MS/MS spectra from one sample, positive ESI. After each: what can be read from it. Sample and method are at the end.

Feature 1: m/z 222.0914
Top (>50%)	222.091 [C15H12NO+ (precursor)]
High (15-50%)	105.033 [C7H5O+] / 149.021
Mid (4-15%)	204.079 [C15H10N+ loss of H2O] / 179.081 / 121.027 / 178.077 / 177.072 / 195.086 / 119.035 / 106.048 / 131.003 / 152.929 / 205.083 / 165.041
Low (<4%)	150.023 / 204.044 / 112.957 / 165.982 / 176.059
Call: Tentative composition C15H12NO+. (p = 0.69). Retention time: 0.1 min.

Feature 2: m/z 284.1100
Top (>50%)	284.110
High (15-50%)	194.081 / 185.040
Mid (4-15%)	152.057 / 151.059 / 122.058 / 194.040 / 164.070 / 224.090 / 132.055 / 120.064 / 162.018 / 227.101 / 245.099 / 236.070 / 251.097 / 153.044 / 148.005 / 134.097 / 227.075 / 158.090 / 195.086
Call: Mass differences fit C2H4O2 to 224.090, C6H10O5 to 122.058. Small ions: 134.097 C9H12N+. No formula scored well. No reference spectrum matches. Retention time: 0.5 min.

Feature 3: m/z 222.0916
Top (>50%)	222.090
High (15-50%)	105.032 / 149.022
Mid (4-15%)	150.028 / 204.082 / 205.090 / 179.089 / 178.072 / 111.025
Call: Tentative composition C15H12NO+. Retention time: 2.3 min.

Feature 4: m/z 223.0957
Top (>50%)	105.034 [C7H5O+]
High (15-50%)	149.022 [C8H5O3+ loss of C4H10O] / 204.083
Mid (4-15%)	223.093 [C12H15O4+ (precursor)] / 179.114 / 149.058 / 179.079 / 119.052 / 178.085 / 205.073 / 106.037 / 132.085 / 216.944 / 178.062 / 131.974 / 208.066 / 176.104 / 181.095 / 161.060 [C10H9O2+ loss of C2H6O2]
Call: Tentative composition C12H15O4+. (p = 0.76). Retention time: 2.5 min.

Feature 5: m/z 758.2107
Top (>50%)	299.059 [C9H15O11+] / 239.092 [C12H15O5+] / 359.028 [C6H15O17+]
High (15-50%)	167.051 / 225.043 / 300.060 / 415.038 / 361.020 [C16H9O10+] / 355.063 [C15H15O10+] / 429.091
Mid (4-15%)	360.020 [C12H10NO12+] / 240.098 / 241.089 / 344.969 / 168.057 / 341.023 / 285.011 / 281.038 / 373.087 / 301.056 [C12H13O9+] / 430.090 / 503.064 [C19H19O16+]
Call: Tentative composition C32H40NO20+. (p = 0.52). Retention time: 3.1 min.

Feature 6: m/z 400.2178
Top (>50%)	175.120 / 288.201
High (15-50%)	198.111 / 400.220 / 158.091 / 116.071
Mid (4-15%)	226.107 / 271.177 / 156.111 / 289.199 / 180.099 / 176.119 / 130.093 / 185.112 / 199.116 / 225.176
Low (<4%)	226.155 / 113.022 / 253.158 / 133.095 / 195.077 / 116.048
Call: Mass differences fit C5H7NO3 to 271.177. Small ions: 116.071 C5H10NO2+. No formula scored well. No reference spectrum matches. Retention time: 3.2 min.

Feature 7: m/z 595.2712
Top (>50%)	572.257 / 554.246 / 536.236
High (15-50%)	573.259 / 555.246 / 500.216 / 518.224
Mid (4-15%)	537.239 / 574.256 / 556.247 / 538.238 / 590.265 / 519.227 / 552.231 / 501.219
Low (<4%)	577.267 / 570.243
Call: Tentative composition C26H47N2O9S2+. Another ion of the same compound would help confirm this. Retention time: 3.4 min.

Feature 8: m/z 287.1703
Top (>50%)	287.171 [C12H23N4O4+ (precursor)] / 158.092 [C6H12N3O2+] / 175.116 / 116.072 [C5H10NO2+]
High (15-50%)	228.121 / 184.132 [C10H18NO2+] / 112.086 [C5H10N3+] / 130.097 [C5H12N3O+]
Mid (4-15%)	142.077 / 115.080 / 164.076 / 185.101 / 200.122 / 175.087 [C10H11N2O+] / 137.068 / 227.138 [C11H19N2O3+ loss of CH4N2O] / 174.094 / 183.115 / 185.140 [C8H17N4O+] / 229.100 / 272.116 / 182.118 [C10H16NO2+]
Call: C12H23N4O4+; most likely C12H22N4O4 as [M+H]+. No structure assigned. (p = 0.77). Retention time: 3.6 min.

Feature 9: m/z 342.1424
Top (>50%)	175.087 [C10H11N2O+]
High (15-50%)	105.033 [C7H5O+] / 124.039 [C6H6NO2+]
Mid (4-15%)	176.086 / 106.031
Low (<4%)	174.088
Call: Tentative composition C18H20N3O4+. (p = 0.66). Retention time: 3.7 min.

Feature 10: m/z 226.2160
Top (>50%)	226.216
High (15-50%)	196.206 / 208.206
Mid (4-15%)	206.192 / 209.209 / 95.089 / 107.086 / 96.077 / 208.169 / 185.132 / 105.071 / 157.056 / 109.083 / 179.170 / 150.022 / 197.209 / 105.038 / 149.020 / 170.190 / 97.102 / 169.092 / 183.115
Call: C14H28NO+; most likely C14H27NO as [M+H]+. No structure assigned. Retention time: 4.5 min.

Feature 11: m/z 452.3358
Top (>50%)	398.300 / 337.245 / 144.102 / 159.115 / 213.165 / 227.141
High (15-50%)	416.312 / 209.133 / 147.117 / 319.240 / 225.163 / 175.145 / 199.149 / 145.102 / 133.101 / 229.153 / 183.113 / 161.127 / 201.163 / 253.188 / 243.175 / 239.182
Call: Small ions: 147.117 C11H15+, 133.101 C10H13+. No formula scored well. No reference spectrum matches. Retention time: 4.5 min.

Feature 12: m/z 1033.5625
Top (>50%)	481.261
High (15-50%)	463.252 / 482.265
Mid (4-15%)	464.255 / 483.264 / 480.278 / 462.267 / 337.251 [C24H33O+] / 403.320
Low (<4%)	465.253 / 498.285
Call: Tentative composition C52H89O16S2+. Another ion of the same compound would help confirm this. (p = 0.61). Retention time: 4.6 min.

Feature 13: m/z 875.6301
Top (>50%)	431.316 [C27H43O4+] / 373.276 / 413.307
High (15-50%)	414.335 [C27H44NO2+] / 432.310 [C26H42NO4+] / 355.262 [C24H35O2+] / 318.298 [C18H40NO3+] / 374.277 / 415.339
Mid (4-15%)	396.326 [C27H42NO+] / 411.304 / 429.288 [C29H37N2O+] / 319.307 / 472.343 [C29H46NO4+] / 251.180 [C19H23+] / 356.258 [C23H34NO2+] / 395.290 [C22H39N2O4+] / 469.309 / 413.218 / 450.337 [C30H44NO2+] / 470.332 [C22H48NO9+] / 471.311 [C29H43O5+]
Call: Tentative composition C50H87N2O10+. Another ion of the same compound would help confirm this. (p = 0.73). Retention time: 5.2 min.

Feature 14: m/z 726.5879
Top (>50%)	318.298 [C18H40NO3+]
High (15-50%)	300.288 [C18H38NO2+]
Mid (4-15%)	319.304 / 282.278 [C18H36NO+] / 318.225 [C16H32NO5+] / 373.283 / 301.292
Low (<4%)	355.265
Call: Tentative composition C42H80NO8+. (p = 0.82). Retention time: 5.2 min.

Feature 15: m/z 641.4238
Top (>50%)	411.361 [C29H47O+] / 429.371 [C29H49O2+]
High (15-50%)	412.366 / 587.393 [C35H55O7+ loss of 3 H2O] / 141.018 [C6H5O4+] / 430.372 / 253.195 [C19H25+] / 605.408 [C35H57O8+ loss of 2 H2O]
Mid (4-15%)	255.211 [C19H27+] / 213.163 [C16H21+] / 588.388 / 317.285 [C22H37O+] / 159.118 / 393.346 / 215.182 / 227.180 [C17H23+] / 303.267 [C21H35O+] / 569.378 [C35H53O6+ loss of H8O4] / 199.150 / 231.178 / 409.349 / 147.116 [C11H15+]
Call: Tentative composition C35H61O10+. (p = 0.89). Retention time: 5.7 min.

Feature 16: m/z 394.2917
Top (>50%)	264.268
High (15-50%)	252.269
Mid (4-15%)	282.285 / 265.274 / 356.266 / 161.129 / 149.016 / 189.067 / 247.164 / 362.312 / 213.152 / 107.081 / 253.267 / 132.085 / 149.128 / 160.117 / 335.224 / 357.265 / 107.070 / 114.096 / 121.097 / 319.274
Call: Small ions: 107.070 C4H11O3+. Formula candidates: C23H40NO4+, score 0.14. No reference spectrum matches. Retention time: 6.3 min.

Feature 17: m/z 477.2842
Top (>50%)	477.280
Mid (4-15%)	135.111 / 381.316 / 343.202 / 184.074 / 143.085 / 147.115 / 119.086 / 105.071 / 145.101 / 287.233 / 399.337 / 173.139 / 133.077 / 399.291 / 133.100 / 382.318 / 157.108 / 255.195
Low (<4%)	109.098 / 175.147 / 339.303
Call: Small ions: 145.101 C11H13+, 135.111 C5H15N2O2+, 119.086 C9H11+. No formula scored well. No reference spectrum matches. Retention time: 6.7 min.

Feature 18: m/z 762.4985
Top (>50%)	625.519 [C39H70NaO4+] / 623.502 / 339.284 [C19H40NaO3+]
High (15-50%)	184.074 / 164.009 / 621.482 [C39H66NaO4+] / 624.503
Mid (4-15%)	119.087 / 120.968 [C2H2O4P+] / 203.180 [C15H23+] / 762.503 [C41H74NNaO8P+ (precursor)] / 626.520 / 622.495 / 599.505 / 330.273 [C20H37NNaO+] / 131.086 [C10H11+] / 95.084 / 265.256 / 720.468 / 175.148 [C13H19+] / 117.068 / 299.066
Call: Tentative composition C41H74NNaO8P+. Another ion of the same compound would help confirm this. (p = 0.71). Retention time: 6.8 min.

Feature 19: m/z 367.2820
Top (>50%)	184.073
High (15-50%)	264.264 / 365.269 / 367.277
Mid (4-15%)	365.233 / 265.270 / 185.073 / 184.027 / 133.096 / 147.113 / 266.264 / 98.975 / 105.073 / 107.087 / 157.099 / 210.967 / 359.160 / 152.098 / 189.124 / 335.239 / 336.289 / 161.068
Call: Small ions: 133.096 C5H13N2O2+, 107.087 C8H11+. No formula scored well. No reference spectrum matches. Retention time: 7.1 min.

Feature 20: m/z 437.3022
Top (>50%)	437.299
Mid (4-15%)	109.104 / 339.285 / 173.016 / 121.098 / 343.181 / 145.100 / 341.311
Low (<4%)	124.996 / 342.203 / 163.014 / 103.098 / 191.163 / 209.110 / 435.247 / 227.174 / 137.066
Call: Tentative composition C27H42NaO3+. Another ion of the same compound would help confirm this. Retention time: 7.2 min.

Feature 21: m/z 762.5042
Top (>50%)	625.516 [C39H70NaO4+] / 339.287
High (15-50%)	623.504 / 184.073
Mid (4-15%)	203.180 [C15H23+] / 624.508 / 330.280 [C22H36NO+] / 265.250 [C16H34NaO+] / 621.486 / 626.522 / 119.083 / 164.008 [C2H8NNaO4P+] / 109.103 / 762.510 [C41H74NNaO8P+ (precursor)] / 135.115 / 105.068 / 313.273 [C19H37O3+] / 393.296 / 622.490 / 133.102 [C10H13+] / 171.121 / 361.278
Call: Tentative composition C41H74NNaO8P+. Another ion of the same compound would help confirm this. (p = 0.80). Retention time: 7.3 min.

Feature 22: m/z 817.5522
Top (>50%)	184.072
High (15-50%)	817.544 [C44H79N2NaO8P+ (precursor)]
Mid (4-15%)	815.529 / 814.541 / 804.537 / 813.536 / 673.515 / 757.506 [C43H75NaO7P+ loss of CH4N2O] / 146.981 / 771.482 / 299.060 / 631.497 / 677.548 / 815.430 / 805.536 / 603.533 / 813.493 / 772.483 [C42H72NNaO8P+ loss of C2H7N] / 745.464 / 385.258 / 164.007 [C2H8NNaO4P+] / 185.078
Call: Tentative composition C44H79N2NaO8P+. Another ion of the same compound would help confirm this. (p = 0.76). Retention time: 8.6 min.

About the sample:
Source given for the study: animalia
MS platform: maXis
Preparation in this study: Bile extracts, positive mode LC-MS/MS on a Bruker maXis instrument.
Material: bile
Method: positive mode LC-MS/MS, maXis
Dataset: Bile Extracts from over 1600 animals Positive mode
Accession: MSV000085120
